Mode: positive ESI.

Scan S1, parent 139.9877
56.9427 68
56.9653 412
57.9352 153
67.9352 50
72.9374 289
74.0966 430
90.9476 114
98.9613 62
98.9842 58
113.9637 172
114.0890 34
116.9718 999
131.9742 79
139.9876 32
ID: Reads as inorganic or metal-containing ion. Confidence 0.80. Retention 410 s.

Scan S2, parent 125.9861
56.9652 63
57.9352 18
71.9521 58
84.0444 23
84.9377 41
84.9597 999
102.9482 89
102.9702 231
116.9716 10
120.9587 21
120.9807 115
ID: Reads as inorganic or metal-containing ion. Confidence 0.80. Retention 385 s.

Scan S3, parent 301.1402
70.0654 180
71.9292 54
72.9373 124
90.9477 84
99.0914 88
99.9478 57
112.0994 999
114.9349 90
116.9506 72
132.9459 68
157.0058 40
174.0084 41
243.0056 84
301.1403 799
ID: By mass alone: 99.0914 C5H11N2+, 70.0654 C4H8N+. Often a marker: 70.0654 (proline immonium); isomers are possible. Formula candidates: C14H17N6O2+ (38% of fragment height). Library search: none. Retention 405 s.

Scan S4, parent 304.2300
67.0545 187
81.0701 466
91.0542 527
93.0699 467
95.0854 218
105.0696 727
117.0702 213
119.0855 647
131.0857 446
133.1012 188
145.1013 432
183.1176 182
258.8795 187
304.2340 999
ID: By mass alone: 95.0854 C7H11+, 93.0699 C7H9+, 91.0542 C7H7+, 81.0701 C6H9+, 67.0545 C5H7+. Often a marker: 91.0542 (benzyl or tropylium); isomers are possible. Formula candidates: C16H34NO2S+ (81% of fragment height). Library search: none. Retention 395 s.

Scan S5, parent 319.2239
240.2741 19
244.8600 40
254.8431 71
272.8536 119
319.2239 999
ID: Ion formula C18H32NaO3+; adduct and structure open. This ion alone may not settle the call. Retention 405 s.

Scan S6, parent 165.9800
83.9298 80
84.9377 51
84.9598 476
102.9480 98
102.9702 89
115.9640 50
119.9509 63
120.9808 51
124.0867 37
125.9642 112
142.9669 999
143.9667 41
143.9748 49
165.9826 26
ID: Reads as inorganic or metal-containing ion. Confidence 0.80. Retention 403 s.

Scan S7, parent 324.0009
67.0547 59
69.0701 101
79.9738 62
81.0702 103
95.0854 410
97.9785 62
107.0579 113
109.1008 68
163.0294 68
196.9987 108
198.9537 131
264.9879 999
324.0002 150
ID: By mass alone: 109.1008 C8H13+, 95.0854 C7H11+, 81.0702 C6H9+, 69.0701 C5H9+. Formula: undetermined. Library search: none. Retention 406 s.

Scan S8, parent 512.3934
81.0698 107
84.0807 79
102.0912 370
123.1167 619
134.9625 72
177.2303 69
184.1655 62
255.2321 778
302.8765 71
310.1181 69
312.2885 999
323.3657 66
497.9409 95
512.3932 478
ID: Likely formula C29H53NO6 ([M+H]+, ion C29H54NO6+). Confidence 0.75. Retention 400 s.
Peak assignments: 512.3932 C29H54NO6+ precursor; 255.2321 C16H31O2+; 123.1167 C9H15+; 102.0912 C5H12NO+; 84.0807 C5H10N+; 81.0698 C6H9+
Candidates for C29H53NO6 [M+H]+, with the chance of each: CCCCCCCCCCCCCC(=O)OCCN1C(C)(C)CC(OC(=O)CCC(=O)O)CC1(C)C (in silico) (0.17); other (0.83)

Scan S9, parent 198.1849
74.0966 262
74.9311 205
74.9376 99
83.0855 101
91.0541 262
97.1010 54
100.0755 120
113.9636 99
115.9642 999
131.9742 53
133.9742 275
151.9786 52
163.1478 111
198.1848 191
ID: Ion formula C12H24NO+; adduct and structure open. Much of the strong signal is not assigned to this ion. Retention 389 s.

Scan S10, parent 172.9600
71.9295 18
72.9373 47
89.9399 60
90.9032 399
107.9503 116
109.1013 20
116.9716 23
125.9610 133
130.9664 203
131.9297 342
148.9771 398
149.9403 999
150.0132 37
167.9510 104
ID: Reads as inorganic or metal-containing ion. Confidence 0.80. Retention 396 s.

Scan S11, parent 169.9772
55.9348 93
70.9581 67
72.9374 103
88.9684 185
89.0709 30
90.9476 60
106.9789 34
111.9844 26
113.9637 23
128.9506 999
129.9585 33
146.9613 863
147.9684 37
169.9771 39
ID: Reads as inorganic or metal-containing ion. Confidence 0.80. Retention 398 s.

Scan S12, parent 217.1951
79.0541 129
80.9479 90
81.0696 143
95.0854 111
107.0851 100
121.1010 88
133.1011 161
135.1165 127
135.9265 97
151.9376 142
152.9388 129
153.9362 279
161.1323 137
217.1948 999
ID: Ion formula C16H25+; adduct and structure open. Confidence 1.00. Retention 382 s.
Peak assignments: 217.1948 C16H25+ precursor; 161.1323 C12H17+ (C4H8 lost); 135.1165 C10H15+ (C6H10 lost); 133.1011 C10H13+ (C6H12 lost); 121.1010 C9H13+ (C7H12 lost); 107.0851 C8H11+ (C8H14 lost); 95.0854 C7H11+ (C9H14 lost); 81.0696 C6H9+ (C10H16 lost); 79.0541 C6H7+ (C10H18 lost)

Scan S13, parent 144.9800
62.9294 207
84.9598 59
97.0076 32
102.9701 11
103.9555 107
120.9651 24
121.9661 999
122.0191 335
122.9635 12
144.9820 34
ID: Reads as inorganic or metal-containing ion. Confidence 0.80. Retention 401 s.

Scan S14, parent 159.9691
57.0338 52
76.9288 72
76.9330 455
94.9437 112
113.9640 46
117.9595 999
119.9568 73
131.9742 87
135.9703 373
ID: Reads as inorganic or metal-containing ion. Confidence 0.80. Retention 385 s.

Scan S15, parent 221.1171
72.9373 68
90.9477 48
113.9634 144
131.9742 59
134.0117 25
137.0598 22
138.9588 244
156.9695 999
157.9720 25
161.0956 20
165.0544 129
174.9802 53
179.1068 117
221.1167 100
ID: Likely formula C13H16O3 ([M+H]+, ion C13H17O3+). Much of the strong signal is not assigned to this ion. Retention 386 s.

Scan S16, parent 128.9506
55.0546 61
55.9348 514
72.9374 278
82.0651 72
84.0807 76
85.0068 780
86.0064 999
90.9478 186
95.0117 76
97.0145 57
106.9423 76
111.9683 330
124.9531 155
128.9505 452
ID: Reads as inorganic or metal-containing ion. Confidence 0.80. Retention 407 s.

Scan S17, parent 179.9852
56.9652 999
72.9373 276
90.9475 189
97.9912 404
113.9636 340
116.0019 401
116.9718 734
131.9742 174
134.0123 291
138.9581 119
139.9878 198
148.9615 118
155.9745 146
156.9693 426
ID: Reads as inorganic or metal-containing ion. Confidence 0.80. Retention 383 s.

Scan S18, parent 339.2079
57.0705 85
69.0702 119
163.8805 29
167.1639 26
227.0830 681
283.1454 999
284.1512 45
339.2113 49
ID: Mass differences fit C4H8 to 283.1454. By mass alone: 69.0702 C5H9+. Formula candidates: C19H32O3P+ (72% of fragment height); C20H32ClO2+ (72% of fragment height). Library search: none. Retention 407 s.

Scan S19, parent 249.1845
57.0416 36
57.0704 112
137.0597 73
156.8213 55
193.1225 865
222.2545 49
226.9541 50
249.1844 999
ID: [M+H]+ of C16H24O2, probably 3',5'-Bis(tert-butyl)-4'-hydroxyacetophenone, CC(=O)c1cc(C(C)(C)C)c(O)c(C(C)(C)C)c1. Confidence 0.75. Retention 382 s.
Peak assignments: 249.1844 C16H25O2+ precursor; 193.1225 C12H17O2+ (piece *c1cc(C(C)=O)cc(C(C)(C)C)c1O); 137.0597 C8H9O2+ (C8H16 lost); 57.0704 C4H9+ (piece *C(C)(C)C)
Candidates for C16H24O2 [M+H]+, with the chance of each: 3',5'-Bis(tert-butyl)-4'-hydroxyacetophenone, CC(=O)c1cc(C(C)(C)C)c(O)c(C(C)(C)C)c1 (0.75); 1-(3,5-ditert-butyl-2-hydroxyphenyl)ethanone, CC(=O)c1cc(C(C)(C)C)cc(C(C)(C)C)c1O (0.03); 7-tert-butyl-2,2,8-trimethyl-3,4-dihydrochromen-6-ol, Cc1c2c(cc(O)c1C(C)(C)C)CCC(C)(C)O2 (0.03); other (0.19)

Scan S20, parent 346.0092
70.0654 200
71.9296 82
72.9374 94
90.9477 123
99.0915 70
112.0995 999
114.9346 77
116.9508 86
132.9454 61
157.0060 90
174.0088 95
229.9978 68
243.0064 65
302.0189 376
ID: Reads as iron adduct ion (FeC10H14N2O8+). Confidence 0.67. Retention 398 s.

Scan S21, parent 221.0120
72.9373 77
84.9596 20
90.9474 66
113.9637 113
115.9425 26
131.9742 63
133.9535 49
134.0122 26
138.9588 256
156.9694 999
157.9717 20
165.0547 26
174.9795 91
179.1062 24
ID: Reads as inorganic or metal-containing ion. Confidence 0.80. Retention 388 s.

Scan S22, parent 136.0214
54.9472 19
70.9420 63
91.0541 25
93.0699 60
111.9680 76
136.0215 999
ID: Tentative composition C7H6NS+. Retention 404 s.

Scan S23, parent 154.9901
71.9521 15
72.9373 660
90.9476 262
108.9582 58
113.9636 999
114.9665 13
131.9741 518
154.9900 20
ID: Reads as inorganic or metal-containing ion. Confidence 0.80. Retention 398 s.

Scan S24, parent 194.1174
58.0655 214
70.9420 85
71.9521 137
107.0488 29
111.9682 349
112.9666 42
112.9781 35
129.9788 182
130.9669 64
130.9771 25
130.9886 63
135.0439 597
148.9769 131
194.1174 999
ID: Tentatively (4-carboxyphenyl)methyl-trimethylazanium, C[N+](C)(C)Cc1ccc(C(=O)O)cc1 (C11H16NO2, [M]+). Retention 405 s.

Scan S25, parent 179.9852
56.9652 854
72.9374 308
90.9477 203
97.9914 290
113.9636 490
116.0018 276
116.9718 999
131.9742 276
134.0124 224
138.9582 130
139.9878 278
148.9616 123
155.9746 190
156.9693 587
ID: Reads as inorganic or metal-containing ion. Confidence 0.80. Retention 413 s.

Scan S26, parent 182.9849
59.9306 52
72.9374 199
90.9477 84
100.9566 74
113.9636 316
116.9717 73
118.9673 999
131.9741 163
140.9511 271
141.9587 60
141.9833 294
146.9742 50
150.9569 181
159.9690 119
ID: Reads as inorganic or metal-containing ion. Confidence 0.80. Retention 400 s.

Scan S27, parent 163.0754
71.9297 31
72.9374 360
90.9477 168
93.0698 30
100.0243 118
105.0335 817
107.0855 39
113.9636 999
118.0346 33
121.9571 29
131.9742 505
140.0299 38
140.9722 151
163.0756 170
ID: Ion formula C10H11O2+; adduct and structure open. Much of the strong signal is not assigned to this ion. Retention 384 s.

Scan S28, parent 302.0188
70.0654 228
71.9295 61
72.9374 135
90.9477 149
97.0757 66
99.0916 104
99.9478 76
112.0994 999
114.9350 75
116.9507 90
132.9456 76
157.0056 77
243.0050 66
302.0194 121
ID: By mass alone: 99.0916 C5H11N2+, 97.0757 C5H9N2+, 70.0654 C4H8N+. Often a marker: 70.0654 (proline immonium); isomers are possible. Formula: undetermined. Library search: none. Retention 400 s.

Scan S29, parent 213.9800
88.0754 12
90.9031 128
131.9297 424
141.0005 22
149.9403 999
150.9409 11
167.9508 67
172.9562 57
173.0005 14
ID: Reads as inorganic or metal-containing ion. Confidence 0.80. Retention 402 s.

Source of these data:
Source: Rattus norvegicus
Instrument: Q Exactive
Preparation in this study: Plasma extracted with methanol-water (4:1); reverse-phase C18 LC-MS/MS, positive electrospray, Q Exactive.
Run details: extract: methanol-water (4:1); treatment: control diet; method: C18 reverse phase, positive mode, Q Exactive; light cycle: circadian disruption; strain: Sprague-Dawley; material: blood plasma; time: day 60; latitude and longitude as deposited: 40.10 N, 102.50 W
Project: ONR Primary - Rat - plasma
Accession: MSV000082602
